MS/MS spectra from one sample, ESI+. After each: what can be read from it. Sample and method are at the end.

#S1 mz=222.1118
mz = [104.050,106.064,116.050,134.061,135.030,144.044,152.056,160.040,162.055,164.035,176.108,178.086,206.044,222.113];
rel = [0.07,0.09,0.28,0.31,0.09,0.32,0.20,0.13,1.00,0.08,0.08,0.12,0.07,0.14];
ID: Likely formula C12H15NO3 ([M+H]+, ion C12H16NO3+). A better scan would help confirm this. Eluted at 0.4 min.
Assigned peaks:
  104.050 C7H6N+
  116.050 C8H6N+
  134.061 C8H8NO+
  144.044 C9H6NO+
  160.040 C9H6NO2+
  162.055 C9H8NO2+
  164.035 C8H6NO3+
  176.108 C11H14NO+
  178.086 C10H12NO2+
  222.113 C12H16NO3+ (precursor)

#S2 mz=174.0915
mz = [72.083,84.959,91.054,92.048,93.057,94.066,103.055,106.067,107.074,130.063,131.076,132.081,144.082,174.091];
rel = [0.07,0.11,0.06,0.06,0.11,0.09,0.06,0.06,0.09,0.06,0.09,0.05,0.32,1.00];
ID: Ion formula probably C11H12NO+. The call may need more than this one scan. Eluted at 0.6 min.

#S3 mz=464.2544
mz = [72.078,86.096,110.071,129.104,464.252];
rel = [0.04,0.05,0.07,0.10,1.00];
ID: Ion formula probably C25H35N3NaO4+. Another ion of the same compound would help confirm this. Eluted at 3.1 min.

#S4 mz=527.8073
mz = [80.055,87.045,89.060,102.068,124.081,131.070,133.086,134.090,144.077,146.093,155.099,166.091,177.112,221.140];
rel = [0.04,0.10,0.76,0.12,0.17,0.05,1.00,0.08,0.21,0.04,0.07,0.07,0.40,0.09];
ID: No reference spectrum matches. No formula scored well. Small ions: 144.077 C5H10N3O2+, 133.086 C6H13O3+, 131.070 C6H11O3+, 89.060 C4H9O2+, 87.045 C4H7O2+. Possible markers: 133.086 (polyethylene glycol unit), 89.060 (polyethylene glycol unit). Eluted at 4.0 min.

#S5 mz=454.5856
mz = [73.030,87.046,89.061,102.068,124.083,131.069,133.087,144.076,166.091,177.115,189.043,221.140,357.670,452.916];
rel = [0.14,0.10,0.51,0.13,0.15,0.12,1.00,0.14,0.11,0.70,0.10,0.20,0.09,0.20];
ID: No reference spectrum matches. No formula scored well. Small ions: 144.076 C5H10N3O2+, 89.061 C4H9O2+. Possible markers: 89.061 (polyethylene glycol unit). Eluted at 4.2 min.

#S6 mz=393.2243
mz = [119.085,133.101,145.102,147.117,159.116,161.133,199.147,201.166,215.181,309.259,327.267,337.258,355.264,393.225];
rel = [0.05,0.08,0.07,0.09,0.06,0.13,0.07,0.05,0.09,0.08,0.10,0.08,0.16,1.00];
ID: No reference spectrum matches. No formula scored well. Small ions: 161.133 C12H17+, 147.117 C11H15+, 145.102 C11H13+, 133.101 C10H13+, 119.085 C9H11+. Eluted at 5.4 min.

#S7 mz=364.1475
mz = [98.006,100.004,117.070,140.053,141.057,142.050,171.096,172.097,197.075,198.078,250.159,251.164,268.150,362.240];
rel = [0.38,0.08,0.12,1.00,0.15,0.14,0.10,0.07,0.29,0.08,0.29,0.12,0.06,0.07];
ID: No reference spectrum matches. No formula scored well. Small ions: 142.050 C6H8NO3+, 117.070 C9H9+. Eluted at 6.0 min.

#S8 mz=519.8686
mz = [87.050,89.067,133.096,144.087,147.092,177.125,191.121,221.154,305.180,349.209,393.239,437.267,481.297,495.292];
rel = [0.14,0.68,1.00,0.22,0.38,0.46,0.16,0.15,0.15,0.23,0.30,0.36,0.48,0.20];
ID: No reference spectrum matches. No formula scored well. Small ions: 147.092 C9H11N2+. Eluted at 6.2 min.

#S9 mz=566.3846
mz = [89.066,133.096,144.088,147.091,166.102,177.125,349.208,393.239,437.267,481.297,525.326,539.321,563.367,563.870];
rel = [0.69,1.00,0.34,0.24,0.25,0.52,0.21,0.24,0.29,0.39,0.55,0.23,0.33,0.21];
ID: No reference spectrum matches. No formula scored well. Small ions: 147.091 C9H11N2+. Eluted at 6.2 min.

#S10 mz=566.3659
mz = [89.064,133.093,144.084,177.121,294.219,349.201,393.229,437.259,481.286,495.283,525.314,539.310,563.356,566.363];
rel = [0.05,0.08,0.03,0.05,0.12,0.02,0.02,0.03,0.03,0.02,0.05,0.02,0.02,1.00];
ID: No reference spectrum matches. No formula scored well. Eluted at 6.2 min.

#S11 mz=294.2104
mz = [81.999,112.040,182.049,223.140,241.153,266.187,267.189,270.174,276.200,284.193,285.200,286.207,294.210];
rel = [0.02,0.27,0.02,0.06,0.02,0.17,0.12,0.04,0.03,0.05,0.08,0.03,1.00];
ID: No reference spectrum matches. No formula scored well. Mass differences fit H2O to 276.200. Eluted at 6.3 min.

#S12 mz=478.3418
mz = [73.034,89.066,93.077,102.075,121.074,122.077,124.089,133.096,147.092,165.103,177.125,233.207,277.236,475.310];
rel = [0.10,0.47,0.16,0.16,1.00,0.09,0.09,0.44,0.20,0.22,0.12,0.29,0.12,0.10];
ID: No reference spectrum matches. No formula scored well. Small ions: 165.103 C9H13N2O+, 147.092 C9H11N2+. Eluted at 6.6 min.

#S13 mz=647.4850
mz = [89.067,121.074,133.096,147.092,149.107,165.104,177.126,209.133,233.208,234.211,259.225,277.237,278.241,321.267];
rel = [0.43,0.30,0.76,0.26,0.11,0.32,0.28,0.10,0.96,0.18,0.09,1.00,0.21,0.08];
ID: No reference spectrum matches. No formula scored well. Small ions: 149.107 C9H13N2+, 147.092 C9H11N2+. Eluted at 6.6 min.

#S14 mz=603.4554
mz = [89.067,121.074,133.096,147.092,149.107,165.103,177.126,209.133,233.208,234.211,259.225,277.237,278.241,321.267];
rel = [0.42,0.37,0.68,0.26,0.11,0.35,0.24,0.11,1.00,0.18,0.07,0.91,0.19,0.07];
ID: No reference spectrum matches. No formula scored well. Small ions: 149.107 C9H13N2+, 147.092 C9H11N2+. Eluted at 6.6 min.

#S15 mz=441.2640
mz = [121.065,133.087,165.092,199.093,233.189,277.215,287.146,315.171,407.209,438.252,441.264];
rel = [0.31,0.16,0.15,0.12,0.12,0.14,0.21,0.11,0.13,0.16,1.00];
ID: Ion formula probably C27H37O5+. Eluted at 6.9 min.

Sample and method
Species: Homo sapiens
Mass spectrometer: maXis
Preparation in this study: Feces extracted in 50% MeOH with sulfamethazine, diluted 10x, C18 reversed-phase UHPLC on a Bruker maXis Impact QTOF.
Treatment: with buffer
Extract: 50% methanol
Clinical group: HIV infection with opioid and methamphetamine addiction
Method: C18 RP-UHPLC, Bruker maXis Impact
Material: feces
Project: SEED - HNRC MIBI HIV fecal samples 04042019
